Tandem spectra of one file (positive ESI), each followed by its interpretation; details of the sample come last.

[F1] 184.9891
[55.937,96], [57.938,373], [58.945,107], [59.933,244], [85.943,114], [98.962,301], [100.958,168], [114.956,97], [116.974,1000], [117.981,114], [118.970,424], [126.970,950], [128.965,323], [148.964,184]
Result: Likely inorganic or metal-containing ion. Elutes at 732 s.

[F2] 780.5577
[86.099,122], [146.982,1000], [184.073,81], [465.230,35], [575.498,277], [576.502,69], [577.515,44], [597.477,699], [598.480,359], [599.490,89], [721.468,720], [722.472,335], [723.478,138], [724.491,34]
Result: Tentatively the lipid PC 34:2 (C42H80NO8P, [M+Na]+). Elutes at 709 s.
Fragment ions: m/z 577.515 C35H70NaO4+; m/z 146.982 C2H5NaO4P+

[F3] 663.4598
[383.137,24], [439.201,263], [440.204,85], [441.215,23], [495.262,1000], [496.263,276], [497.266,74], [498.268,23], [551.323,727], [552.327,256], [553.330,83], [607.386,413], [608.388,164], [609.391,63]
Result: Best ion formula, uncertain: C42H64O4P+. This scan alone may not settle the call. Elutes at 676 s.

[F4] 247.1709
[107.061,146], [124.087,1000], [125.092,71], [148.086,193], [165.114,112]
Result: The ion at 124.087 would be the monomer if this is a proton-bound dimer. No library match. No confident formula. Elutes at 705 s.

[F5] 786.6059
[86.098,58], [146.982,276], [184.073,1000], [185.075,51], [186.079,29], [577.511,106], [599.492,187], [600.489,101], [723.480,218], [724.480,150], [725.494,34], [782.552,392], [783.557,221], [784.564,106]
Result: Composition C44H85NO8P+; not identified further. This scan alone may not settle the call. Elutes at 722 s.

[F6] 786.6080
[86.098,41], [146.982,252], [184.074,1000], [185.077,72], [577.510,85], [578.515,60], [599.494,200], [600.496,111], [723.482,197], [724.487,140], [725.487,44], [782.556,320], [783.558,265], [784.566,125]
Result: Composition C44H85NO8P+; not identified further. Elutes at 728 s.

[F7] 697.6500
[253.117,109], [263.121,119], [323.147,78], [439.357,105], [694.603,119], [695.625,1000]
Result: Likely inorganic or metal-containing ion. This scan alone may not settle the call. Elutes at 677 s.

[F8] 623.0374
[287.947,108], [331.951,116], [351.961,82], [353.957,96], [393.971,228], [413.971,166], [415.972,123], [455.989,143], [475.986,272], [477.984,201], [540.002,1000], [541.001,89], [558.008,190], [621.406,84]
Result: Likely inorganic or metal-containing ion. This scan alone may not settle the call. Elutes at 725 s.

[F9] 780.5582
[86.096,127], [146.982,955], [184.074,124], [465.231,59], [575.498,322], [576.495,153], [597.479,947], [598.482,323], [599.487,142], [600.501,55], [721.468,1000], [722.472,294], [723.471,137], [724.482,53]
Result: Composition C42H80NNaO8P+; not identified further. Elutes at 708 s.
Fragment ions: m/z 576.495 C34H67NNaO4+; m/z 575.498 C35H68NaO4+; m/z 146.982 C2H5NaO4P+; m/z 86.096 C5H12N+

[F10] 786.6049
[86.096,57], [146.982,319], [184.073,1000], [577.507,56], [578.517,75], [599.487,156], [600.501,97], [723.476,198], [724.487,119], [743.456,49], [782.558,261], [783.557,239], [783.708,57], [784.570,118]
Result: Composition C44H85NO8P+; not identified further. Some main peaks are unassigned, so the spectrum may be mixed. Elutes at 721 s.

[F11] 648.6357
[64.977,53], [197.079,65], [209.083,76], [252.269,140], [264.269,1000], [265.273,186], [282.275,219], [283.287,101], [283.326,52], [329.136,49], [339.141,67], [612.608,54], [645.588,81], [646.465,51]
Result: Tentatively the lipid Cer 42:2;O2 (C42H81NO3, [M+H]+). Elutes at 700 s.
Fragment ions: m/z 612.608 C42H78NO+; m/z 264.269 C18H34N+; m/z 252.269 C17H34N+

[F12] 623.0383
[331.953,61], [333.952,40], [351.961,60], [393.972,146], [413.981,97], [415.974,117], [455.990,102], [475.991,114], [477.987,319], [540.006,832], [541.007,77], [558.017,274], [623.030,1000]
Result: Likely inorganic or metal-containing ion. This scan alone may not settle the call. Elutes at 732 s.

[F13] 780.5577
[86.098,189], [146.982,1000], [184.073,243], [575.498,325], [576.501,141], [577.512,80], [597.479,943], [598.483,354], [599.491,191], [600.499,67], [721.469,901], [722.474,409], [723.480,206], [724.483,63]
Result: Tentatively the lipid PC 34:2 (C42H80NO8P, [M+Na]+). Elutes at 723 s.
Fragment ions: m/z 723.480 C38H71NNaO8P+•; m/z 600.499 C38H66NO4+; m/z 146.982 C2H5NaO4P+

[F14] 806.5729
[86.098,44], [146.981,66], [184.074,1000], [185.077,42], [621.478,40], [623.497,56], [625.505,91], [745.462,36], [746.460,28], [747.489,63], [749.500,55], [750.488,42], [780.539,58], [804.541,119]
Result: C46H81NO8P+; most likely C46H80NO8P as [M+H]+. No structure assigned. Class: Glycerophospholipids. This scan alone may not settle the call. Elutes at 718 s.
Fragment ions: m/z 184.074 C5H15NO4P+

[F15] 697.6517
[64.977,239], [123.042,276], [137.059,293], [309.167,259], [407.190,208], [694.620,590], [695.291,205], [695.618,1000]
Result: Likely inorganic or metal-containing ion. This scan alone may not settle the call. Elutes at 683 s.

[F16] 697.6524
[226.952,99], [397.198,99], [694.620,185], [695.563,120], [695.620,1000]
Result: Likely inorganic or metal-containing ion. Elutes at 678 s.

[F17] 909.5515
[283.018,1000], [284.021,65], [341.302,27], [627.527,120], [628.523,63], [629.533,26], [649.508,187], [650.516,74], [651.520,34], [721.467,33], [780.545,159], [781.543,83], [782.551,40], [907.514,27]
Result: Tentatively the lipid PI 38:4 (C47H83O13P, [M+Na]+). Elutes at 726 s.
Fragment ions: m/z 283.018 C6H13NaO9P+

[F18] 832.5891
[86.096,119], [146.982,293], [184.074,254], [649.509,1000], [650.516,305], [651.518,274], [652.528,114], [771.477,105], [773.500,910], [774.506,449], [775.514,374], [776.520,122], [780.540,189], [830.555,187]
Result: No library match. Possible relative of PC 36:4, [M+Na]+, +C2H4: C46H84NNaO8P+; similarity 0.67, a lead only. No confident formula. Mass differences fit C4H8 to 776.520. By mass alone: 86.096 C5H12N+. Elutes at 723 s.

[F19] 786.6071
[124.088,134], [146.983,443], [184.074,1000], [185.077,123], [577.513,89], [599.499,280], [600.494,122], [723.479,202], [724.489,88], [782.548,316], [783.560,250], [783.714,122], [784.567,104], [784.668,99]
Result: Composition C44H85NO8P+; not identified further. Elutes at 689 s.

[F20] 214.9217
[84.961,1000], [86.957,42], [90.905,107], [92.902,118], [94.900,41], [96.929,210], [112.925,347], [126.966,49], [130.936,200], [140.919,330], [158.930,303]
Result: Likely inorganic or metal-containing ion. Elutes at 736 s.

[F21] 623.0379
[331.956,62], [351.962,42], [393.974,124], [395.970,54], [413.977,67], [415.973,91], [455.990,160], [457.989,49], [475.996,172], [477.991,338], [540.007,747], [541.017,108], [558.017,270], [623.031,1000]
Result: Likely inorganic or metal-containing ion. This scan alone may not settle the call. Elutes at 748 s.

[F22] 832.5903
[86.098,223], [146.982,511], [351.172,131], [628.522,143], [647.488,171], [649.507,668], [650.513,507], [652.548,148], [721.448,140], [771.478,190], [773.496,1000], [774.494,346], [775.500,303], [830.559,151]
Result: Best ion formula, uncertain: C46H84NNaO8P+. Elutes at 713 s.

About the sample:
Species: Homo sapiens
MS platform: maXis
Material: blood serum
Clinical group: inflammatory bowel disease
Title: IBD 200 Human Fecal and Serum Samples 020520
